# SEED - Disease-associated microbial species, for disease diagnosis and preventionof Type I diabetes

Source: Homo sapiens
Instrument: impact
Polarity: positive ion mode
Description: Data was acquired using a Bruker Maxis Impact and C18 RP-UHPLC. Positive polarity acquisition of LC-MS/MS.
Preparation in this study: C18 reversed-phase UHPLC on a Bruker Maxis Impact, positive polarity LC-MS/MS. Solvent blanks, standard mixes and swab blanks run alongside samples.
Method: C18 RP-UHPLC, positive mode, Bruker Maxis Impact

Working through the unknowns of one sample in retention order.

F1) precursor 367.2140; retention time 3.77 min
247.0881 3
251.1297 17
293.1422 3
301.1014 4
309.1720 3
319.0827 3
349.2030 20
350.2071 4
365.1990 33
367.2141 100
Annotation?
Ion formula probably C18H32NaO6+. This scan alone may not settle the call.

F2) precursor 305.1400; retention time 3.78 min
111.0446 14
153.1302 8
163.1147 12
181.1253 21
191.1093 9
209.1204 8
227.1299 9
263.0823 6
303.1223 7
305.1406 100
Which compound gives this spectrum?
No confident match or formula.

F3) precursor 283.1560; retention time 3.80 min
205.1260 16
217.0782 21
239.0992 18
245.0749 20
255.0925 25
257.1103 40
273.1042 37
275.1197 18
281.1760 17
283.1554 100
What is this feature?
Unknown.

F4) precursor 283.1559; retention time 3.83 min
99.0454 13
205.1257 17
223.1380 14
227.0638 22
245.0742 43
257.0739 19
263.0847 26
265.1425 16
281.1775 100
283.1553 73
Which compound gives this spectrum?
Ion formula probably C15H23O5+. Another ion of the same compound would help confirm this. Much of the strong signal is not assigned to this ion.

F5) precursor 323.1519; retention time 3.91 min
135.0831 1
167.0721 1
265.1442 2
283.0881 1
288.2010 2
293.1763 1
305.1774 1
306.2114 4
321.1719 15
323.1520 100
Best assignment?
No confident match or formula.

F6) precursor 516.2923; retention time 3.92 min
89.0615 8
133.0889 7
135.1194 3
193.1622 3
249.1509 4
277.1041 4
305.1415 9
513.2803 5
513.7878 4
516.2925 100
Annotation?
Small ions: 89.0615 C4H9O2+. Possible markers: 89.0615 (polyethylene glycol unit).

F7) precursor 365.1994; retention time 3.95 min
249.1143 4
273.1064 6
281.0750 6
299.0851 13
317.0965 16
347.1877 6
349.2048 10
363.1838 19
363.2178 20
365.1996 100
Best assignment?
Reads as metal adduct ion.

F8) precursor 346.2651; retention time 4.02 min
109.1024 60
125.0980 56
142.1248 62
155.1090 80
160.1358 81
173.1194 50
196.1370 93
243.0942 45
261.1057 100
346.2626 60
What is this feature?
Small ions: 125.0980 C8H13O+, 109.1024 C8H13+.

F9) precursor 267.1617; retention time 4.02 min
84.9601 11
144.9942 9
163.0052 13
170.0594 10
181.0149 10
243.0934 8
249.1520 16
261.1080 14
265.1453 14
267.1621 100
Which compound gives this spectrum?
Ion formula probably C15H23O4+. This scan alone may not settle the call.

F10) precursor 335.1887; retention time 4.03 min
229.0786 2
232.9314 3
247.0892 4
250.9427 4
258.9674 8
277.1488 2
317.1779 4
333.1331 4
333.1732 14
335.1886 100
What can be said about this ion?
Precursor loses H2O to 317.1779.

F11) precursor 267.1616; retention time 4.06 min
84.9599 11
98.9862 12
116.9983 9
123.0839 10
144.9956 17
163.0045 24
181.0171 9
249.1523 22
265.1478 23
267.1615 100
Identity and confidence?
Ion formula probably C15H23O4+. This scan alone may not settle the call.

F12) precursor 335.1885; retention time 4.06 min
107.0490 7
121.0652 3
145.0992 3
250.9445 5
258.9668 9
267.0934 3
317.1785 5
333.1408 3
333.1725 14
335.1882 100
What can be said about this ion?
Precursor loses H2O to 317.1785.

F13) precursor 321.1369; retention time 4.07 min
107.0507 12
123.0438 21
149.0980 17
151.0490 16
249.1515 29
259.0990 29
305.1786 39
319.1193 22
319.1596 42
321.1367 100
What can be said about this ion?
Unassigned.

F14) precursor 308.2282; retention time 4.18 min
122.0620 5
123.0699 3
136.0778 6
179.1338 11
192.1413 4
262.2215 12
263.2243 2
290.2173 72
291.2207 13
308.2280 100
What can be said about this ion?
Precursor loses H2O to 290.2173, CH2O2 to 262.2215.

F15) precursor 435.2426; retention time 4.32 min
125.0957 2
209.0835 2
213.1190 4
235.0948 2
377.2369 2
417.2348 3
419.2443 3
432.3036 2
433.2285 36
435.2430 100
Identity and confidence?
Tentative formulas, best first: C22H35N4O3S+ 0.15.

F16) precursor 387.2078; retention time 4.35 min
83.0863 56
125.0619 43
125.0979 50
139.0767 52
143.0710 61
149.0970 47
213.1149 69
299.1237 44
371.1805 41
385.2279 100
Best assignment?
Small ions: 125.0979 C8H13O+, 83.0863 C6H11+.

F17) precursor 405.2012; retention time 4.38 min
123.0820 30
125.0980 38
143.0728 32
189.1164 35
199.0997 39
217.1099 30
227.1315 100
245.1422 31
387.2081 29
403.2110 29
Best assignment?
Small ions: 125.0980 C8H13O+.

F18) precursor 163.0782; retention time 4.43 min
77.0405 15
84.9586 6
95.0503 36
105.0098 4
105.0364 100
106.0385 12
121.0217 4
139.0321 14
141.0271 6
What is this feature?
Tentative formulas, best first: C7H15O2S+ 0.44.

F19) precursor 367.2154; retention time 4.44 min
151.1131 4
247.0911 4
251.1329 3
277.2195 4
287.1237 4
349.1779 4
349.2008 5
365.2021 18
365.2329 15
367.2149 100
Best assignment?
No confident match or formula.

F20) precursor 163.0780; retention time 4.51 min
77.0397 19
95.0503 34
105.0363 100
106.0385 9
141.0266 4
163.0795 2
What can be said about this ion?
The ion is C10H11O2+. Much of the strong signal is not assigned to this ion.

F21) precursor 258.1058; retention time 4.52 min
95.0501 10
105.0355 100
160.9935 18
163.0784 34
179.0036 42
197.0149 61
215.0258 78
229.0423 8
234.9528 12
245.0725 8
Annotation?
Probably not a sample metabolite as such: calcium adduct ion, CaC10H20NO4+.

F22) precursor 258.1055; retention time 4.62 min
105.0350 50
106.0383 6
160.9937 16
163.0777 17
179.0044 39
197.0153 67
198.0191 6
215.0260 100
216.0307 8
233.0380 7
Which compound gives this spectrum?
Probably not a sample metabolite as such: calcium adduct ion, CaC10H20NO4+.

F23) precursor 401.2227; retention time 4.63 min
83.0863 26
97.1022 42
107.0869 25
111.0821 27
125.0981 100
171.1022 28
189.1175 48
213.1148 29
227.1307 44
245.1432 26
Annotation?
Ion formula probably C20H33O8+.
Annotated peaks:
83.0863 = C6H11+
97.1022 = C7H13+
107.0869 = C8H11+
111.0821 = C7H11O+
125.0981 = C8H13O+
171.1022 = C9H15O3+
213.1148 = C11H17O4+
227.1307 = C12H19O4+

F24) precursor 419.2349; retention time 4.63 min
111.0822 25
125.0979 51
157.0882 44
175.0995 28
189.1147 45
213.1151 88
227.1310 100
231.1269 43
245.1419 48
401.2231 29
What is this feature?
Precursor loses H2O to 401.2231. Tentative formulas, best first: C26H31N2O3+ 0.60. The first would be C26H30N2O3 as [M+H]+. Under C26H31N2O3+: main product ions: 401.2231 C26H29N2O2+, 125.0979 C8H13O+, 111.0822 C7H11O+.

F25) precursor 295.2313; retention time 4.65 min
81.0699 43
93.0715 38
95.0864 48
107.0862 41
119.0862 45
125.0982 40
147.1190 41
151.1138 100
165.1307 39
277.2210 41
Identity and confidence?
Precursor loses H2O to 277.2210. Small ions: 151.1138 C10H15O+, 95.0864 C7H11+, 93.0715 C7H9+.

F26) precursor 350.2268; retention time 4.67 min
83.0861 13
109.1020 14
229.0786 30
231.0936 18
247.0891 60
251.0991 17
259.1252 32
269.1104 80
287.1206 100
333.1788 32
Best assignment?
Small ions: 109.1020 C8H13+, 83.0861 C6H11+.

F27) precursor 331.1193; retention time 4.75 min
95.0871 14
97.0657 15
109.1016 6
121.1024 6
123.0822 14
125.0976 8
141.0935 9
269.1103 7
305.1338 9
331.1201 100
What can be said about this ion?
Ion formula probably C18H19O6+. This scan alone may not settle the call.

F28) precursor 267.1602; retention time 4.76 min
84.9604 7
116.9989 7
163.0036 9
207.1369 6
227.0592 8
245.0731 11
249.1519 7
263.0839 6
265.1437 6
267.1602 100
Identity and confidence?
Ion formula probably C15H23O4+.

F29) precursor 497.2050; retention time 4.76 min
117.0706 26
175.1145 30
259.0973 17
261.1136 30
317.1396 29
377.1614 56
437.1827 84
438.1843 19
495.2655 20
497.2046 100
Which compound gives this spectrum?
Likely formula C22H34O11 ([M+Na]+, ion C22H34NaO11+). This scan alone may not settle the call.
Annotated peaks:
117.0706 = C9H9+
261.1136 = C15H17O4+
317.1396 = C16H22NaO5+
497.2046 = precursor

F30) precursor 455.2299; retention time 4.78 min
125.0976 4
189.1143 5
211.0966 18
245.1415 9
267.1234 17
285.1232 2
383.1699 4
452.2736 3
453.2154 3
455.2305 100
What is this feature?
Ion formula probably C21H36NaO9+.
Annotated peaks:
125.0976 = C8H13O+
189.1143 = C9H17O4+
245.1415 = C12H21O5+
455.2305 = precursor

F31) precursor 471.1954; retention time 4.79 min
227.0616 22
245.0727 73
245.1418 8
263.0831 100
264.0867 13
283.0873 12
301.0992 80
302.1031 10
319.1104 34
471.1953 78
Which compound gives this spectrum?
Tentative formulas, best first: C25H31N2O5S+ 0.18.

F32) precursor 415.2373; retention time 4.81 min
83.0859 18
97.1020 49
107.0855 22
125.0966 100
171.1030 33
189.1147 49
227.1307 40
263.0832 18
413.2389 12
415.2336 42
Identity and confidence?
Ion formula probably C21H35O8+.
Annotated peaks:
83.0859 = C6H11+
97.1020 = C7H13+
107.0855 = C8H11+
125.0966 = C8H13O+
171.1030 = C9H15O3+
227.1307 = C12H19O4+
415.2336 = precursor

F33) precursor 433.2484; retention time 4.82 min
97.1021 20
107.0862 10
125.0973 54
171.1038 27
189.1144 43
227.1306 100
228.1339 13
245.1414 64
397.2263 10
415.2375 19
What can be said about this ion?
Ion formula probably C21H37O9+.
Annotated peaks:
97.1021 = C7H13+
107.0862 = C8H11+
125.0973 = C8H13O+
171.1038 = C9H15O3+
189.1144 = C9H17O4+
227.1306 = C12H19O4+
245.1414 = C12H21O5+
397.2263 = C21H33O7+
415.2375 = C21H35O8+

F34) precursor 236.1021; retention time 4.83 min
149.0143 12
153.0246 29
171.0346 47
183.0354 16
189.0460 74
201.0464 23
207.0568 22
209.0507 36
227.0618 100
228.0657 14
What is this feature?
Unknown.
